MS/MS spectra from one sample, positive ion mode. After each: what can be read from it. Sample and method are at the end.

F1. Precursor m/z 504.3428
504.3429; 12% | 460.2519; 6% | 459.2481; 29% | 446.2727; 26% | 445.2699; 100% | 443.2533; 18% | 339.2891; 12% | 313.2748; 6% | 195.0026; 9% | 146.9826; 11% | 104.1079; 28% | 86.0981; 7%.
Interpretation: C24H52NNaO6P+; most likely C24H52NO6P as [M+Na]+. No structure assigned. tR 6.6 min.
Peak formulas, by exact mass: 504.3429 = C24H52NNaO6P+ (precursor) | 445.2699 = C21H43NaO6P+ loss of C3H9N | 313.2748 = C19H37O3+ loss of C5H15NNaO3P | 195.0026 = C3H9NaO6P+ | 146.9826 = C2H5NaO4P+ | 104.1079 = C5H14NO+

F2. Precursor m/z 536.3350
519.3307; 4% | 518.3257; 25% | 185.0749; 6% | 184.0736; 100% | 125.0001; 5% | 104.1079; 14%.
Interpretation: C26H51NO8P+; most likely C26H50NO8P as [M+H]+. No structure assigned. tR 5.2 min.
Peak formulas, by exact mass: 518.3257 = C26H49NO7P+ loss of H2O | 125.0001 = C2H6O4P+ | 104.1079 = C5H14NO+

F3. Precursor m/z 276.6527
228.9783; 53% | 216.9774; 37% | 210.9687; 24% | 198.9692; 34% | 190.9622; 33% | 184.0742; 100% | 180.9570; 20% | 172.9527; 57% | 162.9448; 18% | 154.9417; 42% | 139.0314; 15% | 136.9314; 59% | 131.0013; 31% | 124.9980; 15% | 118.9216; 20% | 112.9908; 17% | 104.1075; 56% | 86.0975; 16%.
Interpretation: Reads as inorganic or metal-containing ion. This scan alone may not settle the call. tR 6.4 min.

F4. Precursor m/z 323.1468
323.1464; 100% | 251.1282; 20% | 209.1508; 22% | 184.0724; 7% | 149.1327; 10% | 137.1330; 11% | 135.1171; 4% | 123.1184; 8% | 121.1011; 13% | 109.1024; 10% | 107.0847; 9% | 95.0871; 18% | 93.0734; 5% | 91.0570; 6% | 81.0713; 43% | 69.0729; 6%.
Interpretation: Best ion formula, uncertain: C15H24NaO6+. This scan alone may not settle the call. tR 5.5 min.

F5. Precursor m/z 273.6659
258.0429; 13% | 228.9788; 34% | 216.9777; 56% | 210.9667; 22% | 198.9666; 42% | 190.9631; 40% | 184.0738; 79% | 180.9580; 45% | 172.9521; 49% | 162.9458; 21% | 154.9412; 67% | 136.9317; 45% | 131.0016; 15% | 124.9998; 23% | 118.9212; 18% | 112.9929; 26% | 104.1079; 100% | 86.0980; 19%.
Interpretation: Reads as inorganic or metal-containing ion. tR 6.7 min.

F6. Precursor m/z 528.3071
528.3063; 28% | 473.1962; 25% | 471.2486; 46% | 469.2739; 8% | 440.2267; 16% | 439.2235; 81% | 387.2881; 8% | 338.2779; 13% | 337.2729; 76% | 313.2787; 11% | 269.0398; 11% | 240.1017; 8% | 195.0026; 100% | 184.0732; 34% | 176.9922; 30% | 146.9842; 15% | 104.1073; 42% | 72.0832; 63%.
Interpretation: Best ion formula, uncertain: C27H47NO7P+. This scan alone may not settle the call. tR 6.3 min.

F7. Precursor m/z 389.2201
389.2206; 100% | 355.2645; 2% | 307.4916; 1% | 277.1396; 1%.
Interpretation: Best ion formula, uncertain: C21H25N8+. This scan alone may not settle the call. tR 5.4 min.

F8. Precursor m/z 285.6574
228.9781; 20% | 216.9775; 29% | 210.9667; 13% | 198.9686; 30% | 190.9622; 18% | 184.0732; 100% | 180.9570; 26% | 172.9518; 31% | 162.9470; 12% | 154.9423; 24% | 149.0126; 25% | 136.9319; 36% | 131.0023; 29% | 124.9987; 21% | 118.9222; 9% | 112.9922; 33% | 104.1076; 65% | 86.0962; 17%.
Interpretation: Reads as inorganic or metal-containing ion. This scan alone may not settle the call. tR 6.4 min.

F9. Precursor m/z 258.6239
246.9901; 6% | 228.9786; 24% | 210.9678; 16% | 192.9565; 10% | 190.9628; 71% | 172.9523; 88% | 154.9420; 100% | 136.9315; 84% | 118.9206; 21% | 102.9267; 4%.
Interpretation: Reads as inorganic or metal-containing ion. tR 6.2 min.

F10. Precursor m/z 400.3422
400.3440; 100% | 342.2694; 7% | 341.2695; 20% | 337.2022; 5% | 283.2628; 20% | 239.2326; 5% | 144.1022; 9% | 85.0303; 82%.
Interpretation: Composition C23H46NO4+; not identified further. This scan alone may not settle the call. tR 6.8 min.

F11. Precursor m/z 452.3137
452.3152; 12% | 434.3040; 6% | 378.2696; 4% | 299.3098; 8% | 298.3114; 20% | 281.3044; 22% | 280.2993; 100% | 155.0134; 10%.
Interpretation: Composition C22H47NO6P+; not identified further. This scan alone may not settle the call. tR 6.8 min.

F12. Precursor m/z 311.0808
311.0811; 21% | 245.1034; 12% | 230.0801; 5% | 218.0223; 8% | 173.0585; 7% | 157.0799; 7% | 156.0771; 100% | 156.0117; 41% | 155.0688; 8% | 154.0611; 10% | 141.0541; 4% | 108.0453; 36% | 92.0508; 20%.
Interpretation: Likely Sulfadimethoxine, COc1cc(NS(=O)(=O)c2ccc(N)cc2)nc(OC)n1 (C12H14N4O4S, [M+H]+). tR 3.8 min.
Possible structures for C12H14N4O4S [M+H]+ (probability): Sulfadimethoxine, COc1cc(NS(=O)(=O)c2ccc(N)cc2)nc(OC)n1 (0.79) | sulphamoprine, COc1cc(OC)nc(NS(=O)(=O)c2ccc(N)cc2)n1 (0.09) | Sulfadoxine, COc1ncnc(NS(=O)(=O)c2ccc(N)cc2)c1OC (0.05) | other (0.07)
Peak formulas, by exact mass: 311.0811 = C12H15N4O4S+ (precursor) | 245.1034 = C12H13N4O2+ loss of H2O2S | 156.0771 = C6H10N3O2+ (piece *Nc1cc(OC)nc(OC)n1) | 156.0117 = C6H6NO2S+ (piece *S(=O)(=O)c1ccc(N)cc1) | 154.0611 = C6H8N3O2+ (piece *Nc1cc(OC)nc(OC)n1) | 108.0453 = C6H6NO+ | 92.0508 = C6H6N+ (piece *c1ccc(N)cc1)

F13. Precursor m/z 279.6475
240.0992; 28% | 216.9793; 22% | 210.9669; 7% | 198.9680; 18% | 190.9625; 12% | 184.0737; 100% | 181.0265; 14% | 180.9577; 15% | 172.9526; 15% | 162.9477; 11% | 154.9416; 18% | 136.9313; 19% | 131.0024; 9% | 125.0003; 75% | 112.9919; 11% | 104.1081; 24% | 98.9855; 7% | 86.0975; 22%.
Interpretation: Unassigned. tR 6.1 min.

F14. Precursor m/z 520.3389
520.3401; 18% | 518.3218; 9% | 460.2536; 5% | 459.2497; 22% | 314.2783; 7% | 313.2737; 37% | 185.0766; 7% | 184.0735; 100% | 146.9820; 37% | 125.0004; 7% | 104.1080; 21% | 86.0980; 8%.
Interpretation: Tentatively the lipid LPC 18:2 (C26H50NO7P, [M+H]+). tR 6.3 min.
Peak formulas, by exact mass: 520.3401 = C26H51NO7P+ (precursor) | 313.2737 = C19H37O3+ | 125.0004 = C2H6O4P+ | 104.1080 = C5H14NO+

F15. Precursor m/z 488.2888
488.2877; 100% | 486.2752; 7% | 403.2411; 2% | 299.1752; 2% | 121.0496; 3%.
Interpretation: Best ion formula, uncertain: C28H39N3NaO3+. This scan alone may not settle the call. tR 5.0 min.
Peak formulas, by exact mass: 488.2877 = C28H39N3NaO3+ (precursor) | 403.2411 = C26H31N2O2+ loss of C2H8NNaO

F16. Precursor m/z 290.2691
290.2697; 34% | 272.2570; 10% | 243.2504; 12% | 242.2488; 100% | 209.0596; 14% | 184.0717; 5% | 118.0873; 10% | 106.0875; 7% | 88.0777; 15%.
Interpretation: Best ion formula, uncertain: C16H36NO3+. tR 5.3 min.
Possible structures for C16H36NO3 [M]+ (probability): dodecyl-hydroxy-bis(2-hydroxyethyl)azanium, CCCCCCCCCCCC[N+](O)(CCO)CCO (0.43) | other (0.57)
Peak formulas, by exact mass: 290.2697 = C16H36NO3+ (precursor) | 242.2488 = C15H32NO+ loss of CH4O2 | 118.0873 = C5H12NO2+ loss of C11H24O | 106.0875 = C4H12NO2+ loss of C12H24O

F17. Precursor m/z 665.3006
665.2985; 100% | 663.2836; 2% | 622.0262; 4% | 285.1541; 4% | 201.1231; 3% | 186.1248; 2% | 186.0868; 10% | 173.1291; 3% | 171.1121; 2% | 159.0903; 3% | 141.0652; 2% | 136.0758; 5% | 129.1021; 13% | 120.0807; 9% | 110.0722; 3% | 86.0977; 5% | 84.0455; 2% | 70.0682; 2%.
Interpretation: Low-mass fragments fit 173.1291 C8H17N2O2+, 120.0807 C8H10N+. Often a marker: 120.0807 (phenylalanine immonium); isomers are possible. tR 4.0 min.

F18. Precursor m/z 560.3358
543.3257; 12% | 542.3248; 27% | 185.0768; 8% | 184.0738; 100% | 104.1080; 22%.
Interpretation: C28H51NO8P+; most likely C28H50NO8P as [M+H]+. No structure assigned. Likely class: Glycerophospholipids. tR 5.5 min.
Peak formulas, by exact mass: 542.3248 = C28H49NO7P+ loss of H2O | 104.1080 = C5H14NO+

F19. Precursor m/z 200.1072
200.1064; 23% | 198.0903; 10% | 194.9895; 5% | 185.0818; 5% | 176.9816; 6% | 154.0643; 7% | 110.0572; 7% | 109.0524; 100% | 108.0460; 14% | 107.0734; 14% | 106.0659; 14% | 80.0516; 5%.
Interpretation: C13H14NO+; most likely C13H13NO as [M+H]+. No structure assigned. Likely class: Benzene and substituted derivatives. This scan alone may not settle the call. tR 5.1 min.
Possible structures for C13H13NO [M+H]+ (probability): 4-(2-methylanilino)phenol, Cc1ccccc1Nc1ccc(O)cc1 (0.19) | other (0.81)
Peak formulas, by exact mass: 200.1064 = C13H14NO+ (precursor) | 109.0524 = C6H7NO+• | 107.0734 = C7H9N+• | 106.0659 = C7H8N+ loss of C6H6O

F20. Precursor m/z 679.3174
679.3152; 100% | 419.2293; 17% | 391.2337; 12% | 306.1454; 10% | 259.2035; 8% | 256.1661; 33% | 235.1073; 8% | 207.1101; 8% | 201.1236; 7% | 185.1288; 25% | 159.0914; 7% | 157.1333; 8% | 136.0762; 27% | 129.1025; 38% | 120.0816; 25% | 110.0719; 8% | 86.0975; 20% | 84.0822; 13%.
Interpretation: Low-mass fragments fit 136.0762 C8H10NO+, 120.0816 C8H10N+, 86.0975 C5H12N+. Often a marker: 136.0762 (tyrosine immonium), 120.0816 (phenylalanine immonium), 86.0975 (leucine or isoleucine immonium); isomers are possible. tR 4.2 min.

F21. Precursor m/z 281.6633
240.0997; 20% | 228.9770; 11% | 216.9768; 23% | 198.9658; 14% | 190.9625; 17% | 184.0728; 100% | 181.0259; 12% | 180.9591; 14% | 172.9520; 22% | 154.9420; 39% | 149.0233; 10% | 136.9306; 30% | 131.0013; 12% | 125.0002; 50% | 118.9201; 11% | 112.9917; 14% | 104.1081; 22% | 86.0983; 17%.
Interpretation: Reads as inorganic or metal-containing ion. This scan alone may not settle the call. tR 6.9 min.

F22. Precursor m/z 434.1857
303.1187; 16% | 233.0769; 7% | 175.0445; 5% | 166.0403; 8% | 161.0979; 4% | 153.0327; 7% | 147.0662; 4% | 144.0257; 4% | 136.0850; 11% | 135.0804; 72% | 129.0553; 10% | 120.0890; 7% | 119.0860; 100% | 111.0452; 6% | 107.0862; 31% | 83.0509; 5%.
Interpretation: Low-mass fragments fit 129.0553 C6H9O3+, 119.0860 C9H11+, 111.0452 C6H7O2+, 107.0862 C8H11+. tR 5.8 min.

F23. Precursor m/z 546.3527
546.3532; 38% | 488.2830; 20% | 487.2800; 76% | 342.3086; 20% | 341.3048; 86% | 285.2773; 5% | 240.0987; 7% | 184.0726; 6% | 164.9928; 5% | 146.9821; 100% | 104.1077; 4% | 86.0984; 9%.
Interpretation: Probably LPC 18:0, C26H54NO7P, as [M+Na]+. tR 6.9 min.
Peak formulas, by exact mass: 546.3532 = C26H54NNaO7P+ (precursor) | 487.2800 = C23H45NaO7P+ loss of C3H9N | 341.3048 = C21H41O3+ | 164.9928 = C2H7NaO5P+ | 146.9821 = C2H5NaO4P+ | 104.1077 = C5H14NO+

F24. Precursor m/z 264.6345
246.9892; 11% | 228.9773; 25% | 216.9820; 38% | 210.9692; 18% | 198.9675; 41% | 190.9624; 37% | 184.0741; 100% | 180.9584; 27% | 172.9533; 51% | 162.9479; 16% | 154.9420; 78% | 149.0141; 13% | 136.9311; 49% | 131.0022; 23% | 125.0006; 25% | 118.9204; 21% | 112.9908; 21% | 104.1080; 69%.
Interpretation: Reads as inorganic or metal-containing ion. This scan alone may not settle the call. tR 6.4 min.

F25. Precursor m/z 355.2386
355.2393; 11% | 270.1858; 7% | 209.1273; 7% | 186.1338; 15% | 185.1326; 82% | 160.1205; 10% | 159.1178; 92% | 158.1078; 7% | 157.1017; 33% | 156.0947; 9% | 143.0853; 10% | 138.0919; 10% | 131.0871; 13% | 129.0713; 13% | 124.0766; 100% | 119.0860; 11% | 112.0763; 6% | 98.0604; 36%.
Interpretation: Best ion formula, uncertain: C22H31N2O2+. tR 5.1 min.
Peak formulas, by exact mass: 355.2393 = C22H31N2O2+ (precursor) | 270.1858 = C18H24NO+ loss of C4H7NO | 185.1326 = C14H17+ loss of C8H14N2O2 | 159.1178 = C12H15+ loss of C10H16N2O2 | 157.1017 = C12H13+ loss of C10H18N2O2 | 143.0853 = C11H11+ | 138.0919 = C8H12NO+ | 129.0713 = C10H9+ | 124.0766 = C7H10NO+ | 119.0860 = C9H11+ | 112.0763 = C6H10NO+ | 98.0604 = C5H8NO+

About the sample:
Source given for the study: Mus musculus
Mass spectrometer: impact
Preparation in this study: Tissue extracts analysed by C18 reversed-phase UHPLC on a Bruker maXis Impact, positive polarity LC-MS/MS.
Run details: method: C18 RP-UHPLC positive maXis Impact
